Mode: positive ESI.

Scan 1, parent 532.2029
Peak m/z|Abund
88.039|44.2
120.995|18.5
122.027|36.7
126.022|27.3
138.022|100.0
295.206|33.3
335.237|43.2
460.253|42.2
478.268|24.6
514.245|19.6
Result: Tentative formulas, best first: C27H35ClN3O4S+, score 0.12. Small ions: 88.039 C3H6NO2+. Elutes at 10.3 min.

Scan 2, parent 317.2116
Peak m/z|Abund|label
109.101|26.7|C8H13+
127.112|26.0|C8H15O+
161.096|22.6|C11H13O+
213.127|50.2|C15H17O+
271.107|31.4|
271.169|28.7|C18H23O2+
281.226|26.1|
299.201|64.0|C20H27O2+
299.236|22.3|
317.212|100.0|C20H29O3+ precursor
Result: Likely formula C20H28O3 ([M+H]+, ion C20H29O3+). (p = 0.85). Elutes at 10.0 min.
Candidates for C20H28O3 [M+H]+, with the chance of each: 0.23 Cafestol, CC12CCc3occc3C1CCC13CC(CCC12)C(O)(CO)C3; 0.13 hydroxyretinoate, CC(C=CC1=C(C)C(O)CCC1(C)C)=CC=CC(C)=CC(=O)O; 0.64 not listed

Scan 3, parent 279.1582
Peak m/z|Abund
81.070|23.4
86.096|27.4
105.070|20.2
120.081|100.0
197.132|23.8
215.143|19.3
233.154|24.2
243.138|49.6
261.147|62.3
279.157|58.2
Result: Losses from the precursor: H2O to 261.147, 2 H2O to 243.138, CH2O2 to 233.154, CH2O2 + H2O to 215.143. Small ions: 120.081 C8H10N+, 105.070 C8H9+, 86.096 C5H12N+, 81.070 C6H9+. Possible markers: 120.081 (phenylalanine immonium), 86.096 (leucine or isoleucine immonium). Elutes at 10.0 min.

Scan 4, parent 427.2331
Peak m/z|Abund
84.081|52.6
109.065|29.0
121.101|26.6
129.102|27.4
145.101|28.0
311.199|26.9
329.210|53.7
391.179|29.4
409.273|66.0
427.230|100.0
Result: Small ions: 145.101 C11H13+, 129.102 C6H13N2O+, 121.101 C9H13+, 109.065 C7H9O+, 84.081 C5H10N+. Possible markers: 84.081 (lysine or pipecolate immonium). Elutes at 10.0 min.

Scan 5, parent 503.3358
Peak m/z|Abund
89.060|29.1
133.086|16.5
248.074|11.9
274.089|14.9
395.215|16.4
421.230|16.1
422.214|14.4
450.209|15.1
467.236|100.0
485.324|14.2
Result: Ion formula probably C30H47O6+. Much of the strong signal is not assigned to this ion. Elutes at 10.2 min.

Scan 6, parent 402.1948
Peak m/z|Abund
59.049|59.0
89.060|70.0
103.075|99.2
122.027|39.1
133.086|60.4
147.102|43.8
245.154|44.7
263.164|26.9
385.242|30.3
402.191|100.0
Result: Tentative formulas, best first: C19H32NO6S+, score 0.50. If right, neutral C19H31NO6S, [M+H]+. Assuming C19H32NO6S+: peaks explained: 263.164 C16H23O3+, 245.154 C16H21O2+, 147.102 C7H15O3+, 133.086 C6H13O3+, 122.027 C3H8NO2S+, 103.075 C5H11O2+, 89.060 C4H9O2+, 59.049 C3H7O+. Elutes at 9.9 min.

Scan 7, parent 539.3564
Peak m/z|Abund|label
107.085|98.5|C8H11+
121.101|100.0|C9H13+
125.096|82.9|C8H13O+
137.096|86.6|C9H13O+
147.117|74.0|C11H15+
149.096|77.8|C10H13O+
155.107|84.1|C9H15O2+
283.169|80.3|C19H23O2+
381.137|89.4|
485.326|85.2|C30H45O5+
Result: Ion formula probably C30H51O8+. Another ion of the same compound would help confirm this. (p = 0.52). Elutes at 10.0 min.

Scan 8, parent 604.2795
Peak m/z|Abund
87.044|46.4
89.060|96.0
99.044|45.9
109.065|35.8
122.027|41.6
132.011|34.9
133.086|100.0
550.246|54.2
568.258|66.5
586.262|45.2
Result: Losses from the precursor: 2 H2O to 568.258. Small ions: 133.086 C6H13O3+, 109.065 C7H9O+, 99.044 C5H7O2+, 89.060 C4H9O2+, 87.044 C4H7O2+. Possible markers: 133.086 (polyethylene glycol unit), 89.060 (polyethylene glycol unit). Elutes at 9.8 min.

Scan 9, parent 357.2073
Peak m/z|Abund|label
93.070|13.2|C7H9+
109.065|15.1|C7H9O+
135.081|17.4|C9H11O+
145.101|12.5|C11H13+
163.075|29.1|C10H11O2+
181.086|14.3|C10H13O3+
311.200|26.3|C21H27O2+
321.185|19.4|C22H25O2+
339.195|40.3|C22H27O3+
357.207|100.0|C22H29O4+ precursor
Result: Ion formula probably C22H29O4+. (p = 0.78). Elutes at 9.9 min.

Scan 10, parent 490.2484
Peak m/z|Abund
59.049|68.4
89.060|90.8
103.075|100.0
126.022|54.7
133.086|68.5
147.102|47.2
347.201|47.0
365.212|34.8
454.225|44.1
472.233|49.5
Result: Small ions: 147.102 C7H15O3+, 133.086 C6H13O3+, 103.075 C5H11O2+, 89.060 C4H9O2+, 59.049 C3H7O+. Possible markers: 133.086 (polyethylene glycol unit), 89.060 (polyethylene glycol unit). Elutes at 10.3 min.

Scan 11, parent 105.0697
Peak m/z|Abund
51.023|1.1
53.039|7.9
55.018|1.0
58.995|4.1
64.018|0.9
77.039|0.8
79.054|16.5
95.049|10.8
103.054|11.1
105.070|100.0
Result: Ion formula C8H9+; adduct and structure open. Possibly formed in the source. Elutes at 10.0 min.

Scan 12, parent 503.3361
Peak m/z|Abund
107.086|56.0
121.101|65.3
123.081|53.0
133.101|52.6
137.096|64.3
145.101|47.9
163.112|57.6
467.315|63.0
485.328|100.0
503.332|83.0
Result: Losses from the precursor: 2 H2O to 467.315. Small ions: 163.112 C11H15O+, 145.101 C11H13+, 137.096 C9H13O+, 133.101 C10H13+, 123.081 C8H11O+, 121.101 C9H13+, 107.086 C8H11+. Elutes at 10.1 min.

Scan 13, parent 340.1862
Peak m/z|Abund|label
70.065|10.1|C4H8N+
86.096|6.3|C5H12N+
116.071|100.0|C5H10NO2+
197.128|21.6|C10H17N2O2+
225.123|3.0|
Result: [M+H]+ of C16H25N3O5; a weak lead is CCC(C)C(NC(=O)C1CCC(=O)N1)C(=O)N1CCCC1C(=O)O or something close to it. (p = 0.60). Elutes at 10.0 min.
Candidates for C16H25N3O5 [M+H]+, with the chance of each: 0.60 CCC(C)C(NC(=O)C1CCC(=O)N1)C(=O)N1CCCC1C(=O)O; 0.11 CC(C)CC(NC(=O)C1CCC(=O)N1)C(=O)N1CCCC1C(=O)O; 0.29 not listed

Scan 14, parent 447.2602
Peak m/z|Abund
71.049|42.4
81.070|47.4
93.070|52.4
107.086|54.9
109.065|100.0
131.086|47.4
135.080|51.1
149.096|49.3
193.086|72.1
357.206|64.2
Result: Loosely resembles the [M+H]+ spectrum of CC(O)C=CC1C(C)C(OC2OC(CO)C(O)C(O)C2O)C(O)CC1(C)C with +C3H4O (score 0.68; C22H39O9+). Tentative formulas, best first: C23H35N4O5+, score 0.35. Small ions: 149.096 C10H13O+, 135.080 C9H11O+, 131.086 C10H11+, 109.065 C7H9O+, 107.086 C8H11+, 93.070 C7H9+, 81.070 C6H9+, 71.049 C4H7O+. Elutes at 10.0 min.

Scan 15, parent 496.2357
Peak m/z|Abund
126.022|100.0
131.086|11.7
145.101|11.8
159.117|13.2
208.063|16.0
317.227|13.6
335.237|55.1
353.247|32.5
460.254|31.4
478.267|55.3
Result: Small ions: 159.117 C12H15+, 145.101 C11H13+, 131.086 C10H11+. Elutes at 10.1 min.

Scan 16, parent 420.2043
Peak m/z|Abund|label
77.006|41.6|C2H5OS+
88.039|53.9|C3H6NO2+
94.032|85.2|C2H8NOS+
122.027|72.4|C3H8NO2S+
171.065|37.6|C8H11O4+
245.153|49.7|C16H21O2+
263.164|97.0|C16H23O3+
384.183|53.2|C19H30NO5S+
402.196|66.0|
420.207|100.0|C19H34NO7S+ precursor
Result: Likely formula C19H33NO7S ([M+H]+, ion C19H34NO7S+). (p = 0.82). Elutes at 9.8 min.

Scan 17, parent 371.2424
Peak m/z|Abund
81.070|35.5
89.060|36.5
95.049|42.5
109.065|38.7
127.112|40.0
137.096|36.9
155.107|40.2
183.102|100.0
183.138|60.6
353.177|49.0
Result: Small ions: 155.107 C9H15O2+, 137.096 C9H13O+, 127.112 C8H15O+, 109.065 C7H9O+, 95.049 C6H7O+, 89.060 C4H9O2+, 81.070 C6H9+. Possible markers: 89.060 (polyethylene glycol unit). Elutes at 9.9 min.

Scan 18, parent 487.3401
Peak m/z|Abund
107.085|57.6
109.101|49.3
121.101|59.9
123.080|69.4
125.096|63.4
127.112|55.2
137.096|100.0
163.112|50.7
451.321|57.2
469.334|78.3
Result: Small ions: 163.112 C11H15O+, 137.096 C9H13O+, 127.112 C8H15O+, 125.096 C8H13O+, 123.080 C8H11O+, 121.101 C9H13+, 109.101 C8H13+, 107.085 C8H11+. Elutes at 10.1 min.

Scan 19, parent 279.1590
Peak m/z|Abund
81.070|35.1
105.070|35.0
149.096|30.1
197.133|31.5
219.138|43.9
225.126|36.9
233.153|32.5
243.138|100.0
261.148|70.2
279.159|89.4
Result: Losses from the precursor: H2O to 261.148, 2 H2O to 243.138, 3 H2O to 225.126, C2H4O2 to 219.138. Small ions: 149.096 C10H13O+, 105.070 C8H9+, 81.070 C6H9+. Elutes at 9.8 min.

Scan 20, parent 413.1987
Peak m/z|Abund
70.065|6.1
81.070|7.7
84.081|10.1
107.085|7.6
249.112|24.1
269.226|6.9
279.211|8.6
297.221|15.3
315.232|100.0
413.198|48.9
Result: Small ions: 107.085 C8H11+, 84.081 C5H10N+, 81.070 C6H9+, 70.065 C4H8N+. Elutes at 10.1 min.

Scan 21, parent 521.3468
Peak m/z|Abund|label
121.101|85.0|C9H13+
133.101|65.3|C10H13+
137.096|95.3|C9H13O+
147.117|61.1|C11H15+
148.004|100.0|
155.107|69.2|C9H15O2+
467.317|69.0|
485.251|87.7|
485.326|90.8|C30H45O5+
503.334|71.2|
Result: Ion formula C30H49O7+; adduct and structure open. (p = 0.95). Elutes at 9.9 min.

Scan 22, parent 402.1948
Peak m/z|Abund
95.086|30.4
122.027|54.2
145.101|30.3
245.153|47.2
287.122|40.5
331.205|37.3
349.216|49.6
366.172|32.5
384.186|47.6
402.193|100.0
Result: Small ions: 145.101 C11H13+, 95.086 C7H11+. Elutes at 10.3 min.

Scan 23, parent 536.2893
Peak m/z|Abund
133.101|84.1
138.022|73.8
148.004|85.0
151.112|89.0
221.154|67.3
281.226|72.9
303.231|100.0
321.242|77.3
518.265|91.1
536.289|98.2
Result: Small ions: 151.112 C10H15O+, 133.101 C10H13+. Elutes at 10.3 min.

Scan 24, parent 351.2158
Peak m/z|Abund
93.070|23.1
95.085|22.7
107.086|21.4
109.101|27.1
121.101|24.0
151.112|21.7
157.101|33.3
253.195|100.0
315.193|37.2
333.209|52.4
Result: Small ions: 157.101 C12H13+, 151.112 C10H15O+, 121.101 C9H13+, 109.101 C8H13+, 107.086 C8H11+, 95.085 C7H11+, 93.070 C7H9+. Elutes at 9.8 min.

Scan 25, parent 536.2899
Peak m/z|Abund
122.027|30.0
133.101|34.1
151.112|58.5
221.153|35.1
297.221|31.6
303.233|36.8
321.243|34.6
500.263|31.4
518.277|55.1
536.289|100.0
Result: Small ions: 151.112 C10H15O+, 133.101 C10H13+. Elutes at 9.9 min.

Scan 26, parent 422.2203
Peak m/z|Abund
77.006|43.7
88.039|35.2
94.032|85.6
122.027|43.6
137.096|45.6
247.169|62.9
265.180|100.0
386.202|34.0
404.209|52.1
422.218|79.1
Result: Tentative formulas, best first: C19H36NO7S+, score 0.88. If right, neutral C19H35NO7S, [M+H]+. Assuming C19H36NO7S+: fragment formulas: 404.209 C19H34NO6S+, 265.180 C16H25O3+, 247.169 C16H23O2+, 137.096 C9H13O+, 122.027 C3H8NO2S+, 94.032 C2H8NOS+, 88.039 C3H6NO2+, 77.006 C2H5OS+. Losses from the precursor: H2O to 404.209. Elutes at 9.8 min.

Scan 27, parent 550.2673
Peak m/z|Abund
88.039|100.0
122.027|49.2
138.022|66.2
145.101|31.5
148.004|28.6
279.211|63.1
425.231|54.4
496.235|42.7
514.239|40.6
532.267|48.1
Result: Losses from the precursor: 3 H2O to 496.235. Small ions: 145.101 C11H13+, 88.039 C3H6NO2+. Elutes at 10.1 min.

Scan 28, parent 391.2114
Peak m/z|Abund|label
81.070|43.6|C6H9+
95.049|44.8|C6H7O+
109.065|80.8|C7H9O+
147.081|35.1|C10H11O+
149.023|46.3|C8H5O3+
161.096|49.6|C11H13O+
269.189|43.8|C19H25O+
355.191|44.2|C22H27O4+
373.204|68.9|
391.210|100.0|C22H31O6+ precursor
Result: Likely formula C22H30O6 ([M+H]+, ion C22H31O6+). (p = 0.84). Elutes at 9.8 min.

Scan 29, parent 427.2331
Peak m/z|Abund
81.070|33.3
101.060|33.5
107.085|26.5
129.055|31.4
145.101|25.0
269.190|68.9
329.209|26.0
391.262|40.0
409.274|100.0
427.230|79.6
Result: Small ions: 145.101 C11H13+, 129.055 C6H9O3+, 107.085 C8H11+, 101.060 C5H9O2+, 81.070 C6H9+. Elutes at 10.1 min.

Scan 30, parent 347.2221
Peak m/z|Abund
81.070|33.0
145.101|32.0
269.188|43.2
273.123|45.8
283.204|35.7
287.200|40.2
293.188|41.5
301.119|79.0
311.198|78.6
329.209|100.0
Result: Ion formula C21H31O4+; adduct and structure open. Elutes at 10.1 min.

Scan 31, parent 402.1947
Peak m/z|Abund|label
93.070|37.0|C7H9+
95.085|36.4|C7H11+
107.085|73.2|C8H11+
109.101|41.7|C8H13+
122.027|71.2|C3H8NO2S+
181.086|39.7|C10H13O3+
185.133|40.6|C14H17+
245.153|100.0|C16H21O2+
263.164|68.4|C16H23O3+
384.185|71.3|C19H30NO5S+
Result: Likely formula C19H31NO6S ([M+H]+, ion C19H32NO6S+). A better scan would help confirm this. (p = 0.80). Elutes at 10.2 min.

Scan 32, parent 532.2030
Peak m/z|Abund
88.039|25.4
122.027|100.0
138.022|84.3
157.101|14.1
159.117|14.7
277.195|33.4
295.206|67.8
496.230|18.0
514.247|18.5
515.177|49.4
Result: Tentative formulas, best first: C27H35ClN3O4S+, score 0.14. Losses from the precursor: NH3 to 515.177. Small ions: 159.117 C12H15+, 157.101 C12H13+, 88.039 C3H6NO2+. Elutes at 10.1 min.

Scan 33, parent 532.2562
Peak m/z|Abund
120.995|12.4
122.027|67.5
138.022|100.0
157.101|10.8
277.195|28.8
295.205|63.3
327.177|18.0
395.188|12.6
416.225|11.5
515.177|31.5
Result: Small ions: 157.101 C12H13+. Elutes at 10.1 min.

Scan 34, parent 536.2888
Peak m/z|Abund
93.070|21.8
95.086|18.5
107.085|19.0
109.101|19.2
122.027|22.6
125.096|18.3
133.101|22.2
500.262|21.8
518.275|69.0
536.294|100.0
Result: Small ions: 133.101 C10H13+, 125.096 C8H13O+, 109.101 C8H13+, 107.085 C8H11+, 95.086 C7H11+, 93.070 C7H9+. Elutes at 9.8 min.

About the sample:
Sample origin: Homo sapiens
Material: meconium
Method: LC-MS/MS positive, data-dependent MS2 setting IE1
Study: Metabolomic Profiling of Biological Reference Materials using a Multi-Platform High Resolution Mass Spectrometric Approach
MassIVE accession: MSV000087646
